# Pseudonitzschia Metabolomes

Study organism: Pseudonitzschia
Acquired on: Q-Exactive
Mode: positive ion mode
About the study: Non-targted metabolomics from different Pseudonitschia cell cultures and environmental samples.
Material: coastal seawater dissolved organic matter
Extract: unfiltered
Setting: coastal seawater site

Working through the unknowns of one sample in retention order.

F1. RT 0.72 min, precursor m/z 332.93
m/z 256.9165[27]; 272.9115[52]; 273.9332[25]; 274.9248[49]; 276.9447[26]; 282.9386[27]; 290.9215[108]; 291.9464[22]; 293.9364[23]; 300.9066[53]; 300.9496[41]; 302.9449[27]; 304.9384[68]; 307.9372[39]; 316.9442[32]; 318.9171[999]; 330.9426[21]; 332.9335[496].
Likely inorganic or metal-containing ion. Estimated probability 0.65.

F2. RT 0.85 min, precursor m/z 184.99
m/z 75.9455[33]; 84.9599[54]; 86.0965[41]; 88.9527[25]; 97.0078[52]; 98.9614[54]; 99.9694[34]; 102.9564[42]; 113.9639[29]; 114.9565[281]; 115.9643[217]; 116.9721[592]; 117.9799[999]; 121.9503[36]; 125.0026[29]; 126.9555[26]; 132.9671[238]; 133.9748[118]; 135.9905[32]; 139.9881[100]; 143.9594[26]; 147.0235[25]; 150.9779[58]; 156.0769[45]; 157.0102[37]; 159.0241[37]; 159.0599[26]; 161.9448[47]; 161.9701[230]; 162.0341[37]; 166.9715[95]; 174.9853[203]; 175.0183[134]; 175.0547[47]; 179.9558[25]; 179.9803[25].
Likely inorganic or metal-containing ion. Estimated probability 0.80.

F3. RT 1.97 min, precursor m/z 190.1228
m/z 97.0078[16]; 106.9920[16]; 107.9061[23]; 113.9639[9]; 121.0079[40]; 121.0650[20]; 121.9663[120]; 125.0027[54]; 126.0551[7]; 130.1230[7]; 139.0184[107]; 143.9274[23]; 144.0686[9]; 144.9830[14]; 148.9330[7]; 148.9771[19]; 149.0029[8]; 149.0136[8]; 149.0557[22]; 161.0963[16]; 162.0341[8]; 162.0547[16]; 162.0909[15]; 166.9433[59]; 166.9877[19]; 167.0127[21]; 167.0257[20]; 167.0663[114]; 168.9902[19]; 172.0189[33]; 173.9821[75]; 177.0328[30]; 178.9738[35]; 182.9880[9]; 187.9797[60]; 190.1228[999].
Low-mass fragments fit 121.0650 C8H9O+. Formula: undetermined. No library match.

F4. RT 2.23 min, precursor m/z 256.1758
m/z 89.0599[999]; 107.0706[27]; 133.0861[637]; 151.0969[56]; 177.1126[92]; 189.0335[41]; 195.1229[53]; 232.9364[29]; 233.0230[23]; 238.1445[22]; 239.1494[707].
Formula: undetermined. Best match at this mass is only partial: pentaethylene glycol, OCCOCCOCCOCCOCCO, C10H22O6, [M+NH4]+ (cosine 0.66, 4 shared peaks).

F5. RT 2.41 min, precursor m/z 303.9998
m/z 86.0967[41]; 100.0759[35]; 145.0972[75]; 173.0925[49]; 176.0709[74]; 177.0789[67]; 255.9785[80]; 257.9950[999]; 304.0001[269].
Formula: undetermined. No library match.

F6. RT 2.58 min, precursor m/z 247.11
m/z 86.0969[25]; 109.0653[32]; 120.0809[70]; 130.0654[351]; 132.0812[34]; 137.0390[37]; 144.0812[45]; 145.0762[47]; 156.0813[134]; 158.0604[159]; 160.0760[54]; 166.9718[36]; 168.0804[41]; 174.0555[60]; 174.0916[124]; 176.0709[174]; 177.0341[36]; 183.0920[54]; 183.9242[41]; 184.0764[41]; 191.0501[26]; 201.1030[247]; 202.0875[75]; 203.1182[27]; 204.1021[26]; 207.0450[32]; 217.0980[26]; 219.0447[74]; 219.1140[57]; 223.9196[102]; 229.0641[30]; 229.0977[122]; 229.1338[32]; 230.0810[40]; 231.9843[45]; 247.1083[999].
Reads as calcium adduct ion (CaC10H20N2ONa+). Estimated probability 0.57.

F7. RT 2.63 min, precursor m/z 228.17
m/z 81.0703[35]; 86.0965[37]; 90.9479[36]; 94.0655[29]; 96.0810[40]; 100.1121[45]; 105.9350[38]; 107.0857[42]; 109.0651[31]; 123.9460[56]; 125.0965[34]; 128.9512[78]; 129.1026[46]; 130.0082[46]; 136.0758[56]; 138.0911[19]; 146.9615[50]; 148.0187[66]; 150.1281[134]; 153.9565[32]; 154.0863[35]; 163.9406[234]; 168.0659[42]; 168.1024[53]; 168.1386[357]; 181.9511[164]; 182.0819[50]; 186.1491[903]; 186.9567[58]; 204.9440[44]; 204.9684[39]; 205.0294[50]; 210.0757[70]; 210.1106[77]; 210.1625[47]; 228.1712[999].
Low-mass fragments fit 168.1386 C10H18NO+, 150.1281 C10H16N+, 129.1026 C6H13N2O+. Formula: undetermined. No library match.

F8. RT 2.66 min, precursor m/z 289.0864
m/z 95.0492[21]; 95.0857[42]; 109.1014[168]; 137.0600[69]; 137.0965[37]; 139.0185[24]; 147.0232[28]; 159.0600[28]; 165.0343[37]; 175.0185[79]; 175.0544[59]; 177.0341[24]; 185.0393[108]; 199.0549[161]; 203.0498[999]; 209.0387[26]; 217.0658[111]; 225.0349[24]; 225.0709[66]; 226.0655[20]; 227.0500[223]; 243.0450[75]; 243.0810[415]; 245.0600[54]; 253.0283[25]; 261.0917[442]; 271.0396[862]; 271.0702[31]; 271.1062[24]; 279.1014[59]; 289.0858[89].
Low-mass fragments fit 109.1014 C8H13+. Formula: undetermined. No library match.

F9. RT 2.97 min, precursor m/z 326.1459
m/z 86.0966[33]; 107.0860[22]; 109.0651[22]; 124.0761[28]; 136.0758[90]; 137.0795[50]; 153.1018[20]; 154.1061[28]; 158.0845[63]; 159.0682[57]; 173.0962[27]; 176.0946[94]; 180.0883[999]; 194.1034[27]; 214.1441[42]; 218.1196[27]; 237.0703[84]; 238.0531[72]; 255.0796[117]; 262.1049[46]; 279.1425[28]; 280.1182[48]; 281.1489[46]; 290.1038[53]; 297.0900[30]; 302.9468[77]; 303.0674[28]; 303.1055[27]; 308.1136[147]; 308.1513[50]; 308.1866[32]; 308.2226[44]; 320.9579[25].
Low-mass fragments fit 136.0758 C8H10NO+. Formula: undetermined. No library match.

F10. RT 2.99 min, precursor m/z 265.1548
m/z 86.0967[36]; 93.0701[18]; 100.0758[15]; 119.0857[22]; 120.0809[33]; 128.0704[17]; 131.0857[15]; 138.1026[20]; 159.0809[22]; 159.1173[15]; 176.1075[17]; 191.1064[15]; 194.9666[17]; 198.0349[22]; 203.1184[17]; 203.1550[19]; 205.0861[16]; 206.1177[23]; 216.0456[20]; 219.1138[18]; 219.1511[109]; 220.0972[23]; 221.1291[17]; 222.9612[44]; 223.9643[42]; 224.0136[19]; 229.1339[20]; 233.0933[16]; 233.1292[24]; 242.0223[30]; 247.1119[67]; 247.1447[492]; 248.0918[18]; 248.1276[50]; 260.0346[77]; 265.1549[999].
Low-mass fragments fit 120.0809 C8H10N+, 86.0967 C5H12N+. Formula: undetermined. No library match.

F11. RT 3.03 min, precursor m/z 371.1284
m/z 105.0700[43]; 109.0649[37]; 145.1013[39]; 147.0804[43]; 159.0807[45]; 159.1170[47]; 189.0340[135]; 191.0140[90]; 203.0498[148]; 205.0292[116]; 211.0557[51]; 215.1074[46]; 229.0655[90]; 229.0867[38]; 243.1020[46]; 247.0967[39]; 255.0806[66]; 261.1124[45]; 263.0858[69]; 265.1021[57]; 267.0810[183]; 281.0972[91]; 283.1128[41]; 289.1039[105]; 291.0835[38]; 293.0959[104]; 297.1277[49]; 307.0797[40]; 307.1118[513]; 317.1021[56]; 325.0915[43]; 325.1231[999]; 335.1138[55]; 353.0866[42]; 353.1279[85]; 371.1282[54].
Formula: undetermined. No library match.

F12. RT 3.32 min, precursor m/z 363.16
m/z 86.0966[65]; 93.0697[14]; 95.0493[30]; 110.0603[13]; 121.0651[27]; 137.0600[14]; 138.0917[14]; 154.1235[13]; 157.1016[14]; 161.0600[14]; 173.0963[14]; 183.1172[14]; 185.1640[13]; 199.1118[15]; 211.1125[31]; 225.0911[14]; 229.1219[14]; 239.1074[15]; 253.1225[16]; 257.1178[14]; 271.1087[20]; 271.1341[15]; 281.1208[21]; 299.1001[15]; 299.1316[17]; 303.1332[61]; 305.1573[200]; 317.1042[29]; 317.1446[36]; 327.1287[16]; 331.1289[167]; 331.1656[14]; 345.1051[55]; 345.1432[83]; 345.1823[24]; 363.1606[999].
Low-mass fragments fit 157.1016 C12H13+, 154.1235 C9H16NO+, 138.0917 C8H12NO+, 121.0651 C8H9O+, 110.0603 C6H8NO+, 95.0493 C6H7O+, 93.0697 C7H9+, 86.0966 C5H12N+. Formula: undetermined. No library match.

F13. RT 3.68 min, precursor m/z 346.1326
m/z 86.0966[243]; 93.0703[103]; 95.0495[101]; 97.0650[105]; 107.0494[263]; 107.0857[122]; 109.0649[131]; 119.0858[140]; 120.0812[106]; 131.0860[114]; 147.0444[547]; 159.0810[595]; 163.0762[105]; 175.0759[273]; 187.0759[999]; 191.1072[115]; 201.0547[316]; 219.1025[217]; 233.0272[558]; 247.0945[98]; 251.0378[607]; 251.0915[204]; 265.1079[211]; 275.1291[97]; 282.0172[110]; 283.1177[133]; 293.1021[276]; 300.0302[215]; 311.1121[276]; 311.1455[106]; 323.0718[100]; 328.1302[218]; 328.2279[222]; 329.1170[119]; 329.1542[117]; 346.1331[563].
Reads as calcium adduct ion (CaC17H24NO4+). Estimated probability 0.51.

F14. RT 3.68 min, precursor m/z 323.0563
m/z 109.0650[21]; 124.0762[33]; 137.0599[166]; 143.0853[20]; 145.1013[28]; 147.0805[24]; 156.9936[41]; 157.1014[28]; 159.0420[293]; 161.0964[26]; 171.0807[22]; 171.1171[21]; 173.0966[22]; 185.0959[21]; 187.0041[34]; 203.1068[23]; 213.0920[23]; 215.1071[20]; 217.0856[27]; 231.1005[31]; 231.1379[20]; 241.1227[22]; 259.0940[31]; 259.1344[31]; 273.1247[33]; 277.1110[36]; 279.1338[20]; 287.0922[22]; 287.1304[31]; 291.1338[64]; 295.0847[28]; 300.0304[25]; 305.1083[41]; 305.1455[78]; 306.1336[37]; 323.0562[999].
Low-mass fragments fit 143.0853 C11H11+, 124.0762 C7H10NO+, 109.0650 C7H9O+. Formula: undetermined. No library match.

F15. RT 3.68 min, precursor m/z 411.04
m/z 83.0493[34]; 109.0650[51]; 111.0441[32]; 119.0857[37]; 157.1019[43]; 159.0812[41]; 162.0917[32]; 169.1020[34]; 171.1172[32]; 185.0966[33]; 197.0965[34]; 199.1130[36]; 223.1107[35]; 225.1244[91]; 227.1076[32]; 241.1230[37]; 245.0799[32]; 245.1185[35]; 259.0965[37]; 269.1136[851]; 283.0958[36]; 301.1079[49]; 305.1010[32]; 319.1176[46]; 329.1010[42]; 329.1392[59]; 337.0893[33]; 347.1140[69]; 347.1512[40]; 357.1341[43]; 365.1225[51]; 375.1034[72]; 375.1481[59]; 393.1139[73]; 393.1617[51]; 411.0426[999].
Low-mass fragments fit 157.1019 C12H13+, 109.0650 C7H9O+. Formula: undetermined. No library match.

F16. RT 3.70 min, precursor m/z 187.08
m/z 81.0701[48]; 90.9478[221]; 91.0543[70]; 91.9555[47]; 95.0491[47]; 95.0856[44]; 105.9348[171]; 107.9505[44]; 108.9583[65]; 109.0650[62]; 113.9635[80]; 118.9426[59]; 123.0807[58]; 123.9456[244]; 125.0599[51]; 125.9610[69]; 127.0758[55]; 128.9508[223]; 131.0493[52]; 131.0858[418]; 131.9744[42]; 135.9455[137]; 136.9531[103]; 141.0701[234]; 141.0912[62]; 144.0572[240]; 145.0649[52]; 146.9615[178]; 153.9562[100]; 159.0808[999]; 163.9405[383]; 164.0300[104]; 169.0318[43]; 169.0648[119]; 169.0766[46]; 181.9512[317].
Low-mass fragments fit 141.0912 C8H13O2+, 127.0758 C7H11O2+, 125.0599 C7H9O2+, 123.0807 C8H11O+, 109.0650 C7H9O+. Formula: undetermined. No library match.
